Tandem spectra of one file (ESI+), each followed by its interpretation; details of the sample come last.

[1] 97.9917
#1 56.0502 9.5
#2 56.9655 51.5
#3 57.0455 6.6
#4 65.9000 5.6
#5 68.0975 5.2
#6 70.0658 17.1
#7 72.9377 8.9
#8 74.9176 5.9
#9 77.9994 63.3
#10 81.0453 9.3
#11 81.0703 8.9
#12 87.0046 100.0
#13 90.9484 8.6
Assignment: Likely magnesium adduct ion: MgC2H4NS+. Retention 6.0 min.

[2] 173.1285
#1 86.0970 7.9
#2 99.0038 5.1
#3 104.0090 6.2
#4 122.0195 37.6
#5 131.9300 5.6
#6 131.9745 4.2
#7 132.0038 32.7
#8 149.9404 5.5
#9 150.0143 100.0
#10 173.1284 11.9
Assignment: C8H17N2O2+; most likely C8H16N2O2 as [M+H]+. No structure assigned. Some main peaks are unassigned, so the spectrum may be mixed. Retention 6.1 min.

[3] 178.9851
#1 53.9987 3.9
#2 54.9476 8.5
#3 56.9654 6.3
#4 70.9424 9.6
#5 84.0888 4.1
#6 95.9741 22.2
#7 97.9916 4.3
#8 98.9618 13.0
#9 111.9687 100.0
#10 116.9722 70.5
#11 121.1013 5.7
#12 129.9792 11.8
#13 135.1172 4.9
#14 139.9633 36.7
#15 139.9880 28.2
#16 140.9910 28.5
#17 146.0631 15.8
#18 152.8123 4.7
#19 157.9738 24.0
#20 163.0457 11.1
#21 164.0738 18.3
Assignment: Likely inorganic or metal-containing ion. Retention 6.1 min.

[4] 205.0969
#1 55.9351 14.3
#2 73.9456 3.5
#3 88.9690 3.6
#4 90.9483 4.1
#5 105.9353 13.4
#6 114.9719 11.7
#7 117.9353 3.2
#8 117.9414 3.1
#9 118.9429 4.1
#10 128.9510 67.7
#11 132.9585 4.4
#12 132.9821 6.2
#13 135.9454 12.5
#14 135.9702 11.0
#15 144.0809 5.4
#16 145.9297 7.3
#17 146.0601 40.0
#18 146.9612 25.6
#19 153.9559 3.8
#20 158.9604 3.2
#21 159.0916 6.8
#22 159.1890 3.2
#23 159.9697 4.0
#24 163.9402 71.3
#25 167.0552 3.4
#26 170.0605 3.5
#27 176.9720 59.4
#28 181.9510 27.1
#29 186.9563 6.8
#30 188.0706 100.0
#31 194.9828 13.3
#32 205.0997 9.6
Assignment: C11H13N2O2+; most likely C11H12N2O2 as [M+H]+. No structure assigned. Some main peaks are unassigned, so the spectrum may be mixed. Retention 6.1 min.

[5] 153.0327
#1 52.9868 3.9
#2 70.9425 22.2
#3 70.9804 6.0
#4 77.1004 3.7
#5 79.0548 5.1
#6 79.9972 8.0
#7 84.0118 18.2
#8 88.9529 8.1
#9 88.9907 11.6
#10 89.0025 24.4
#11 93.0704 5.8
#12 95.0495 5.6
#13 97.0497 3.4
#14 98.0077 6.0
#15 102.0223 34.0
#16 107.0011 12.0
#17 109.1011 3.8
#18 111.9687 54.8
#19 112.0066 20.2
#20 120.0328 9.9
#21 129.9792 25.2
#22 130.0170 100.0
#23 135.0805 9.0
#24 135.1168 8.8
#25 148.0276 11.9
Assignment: Likely magnesium adduct ion: MgC5H9N2S+. Retention 6.1 min.

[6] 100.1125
#1 55.0549 50.0 C4H7+
#2 56.0501 60.5 C3H6N+
#3 57.0454 26.7
#4 58.0658 13.9 C3H8N+
#5 72.0814 19.3 C4H10N+
#6 82.0658 31.3
#7 83.0129 8.4
#8 83.0246 31.6
#9 83.0861 83.0 C6H11+
#10 89.0026 13.3
#11 100.1125 100.0 precursor
Assignment: C6H14N+; most likely C6H13N as [M+H]+. No structure assigned. Class: Organonitrogen compounds. Retention 6.1 min.
Chance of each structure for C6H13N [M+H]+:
- Cyclohexylamine, NC1CCCCC1 (0.39)
- not listed (0.61)

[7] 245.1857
#1 86.0970 100.0 C5H12N+
#2 132.1022 4.3 C6H14NO2+
#3 221.9315 17.6
#4 221.9435 4.0
#5 245.1863 10.9 precursor
Assignment: Tentatively H-Leu-Ile-OH, CCC(C)C(NC(=O)C(N)CC(C)C)C(=O)O or a related isomer (C12H24N2O3, [M+H]+). Class: Carboxylic acids and derivatives. Retention 6.1 min.
Chance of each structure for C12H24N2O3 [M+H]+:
- Isoleucylisoleucine, CCC(C)C(N)C(=O)NC(C(=O)O)C(C)CC (0.06)
- Leucylleucine, CC(C)CC(N)C(=O)NC(CC(C)C)C(=O)O (0.05)
- H-Leu-Ile-OH, CCC(C)C(NC(=O)C(N)CC(C)C)C(=O)O (0.05)
- H-Ile-Leu-OH, CCC(C)C(N)C(=O)NC(CC(C)C)C(=O)O (0.04)
- not listed (0.80)

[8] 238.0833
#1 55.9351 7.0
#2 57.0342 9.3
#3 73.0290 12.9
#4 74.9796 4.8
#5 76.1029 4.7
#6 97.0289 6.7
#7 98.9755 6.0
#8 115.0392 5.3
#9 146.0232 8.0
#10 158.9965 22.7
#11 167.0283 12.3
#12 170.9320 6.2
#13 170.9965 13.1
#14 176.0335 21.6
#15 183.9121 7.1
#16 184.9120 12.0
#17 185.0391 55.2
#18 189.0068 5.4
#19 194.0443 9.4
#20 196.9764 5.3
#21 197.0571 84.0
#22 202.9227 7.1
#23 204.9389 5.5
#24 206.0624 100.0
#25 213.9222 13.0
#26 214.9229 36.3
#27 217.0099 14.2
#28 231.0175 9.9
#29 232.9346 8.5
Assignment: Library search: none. No confident formula. Small ions: 115.0392 C5H7O3+, 97.0289 C5H5O2+, 73.0290 C3H5O2+, 57.0342 C3H5O+. Retention 6.1 min.

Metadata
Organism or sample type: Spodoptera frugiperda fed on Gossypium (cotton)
Acquired on: Q Exactive
Preparation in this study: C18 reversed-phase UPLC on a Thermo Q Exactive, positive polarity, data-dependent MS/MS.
Material: larval midgut content
Method: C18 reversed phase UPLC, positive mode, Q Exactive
Study: Massive Cotton pos gutcontent faeces
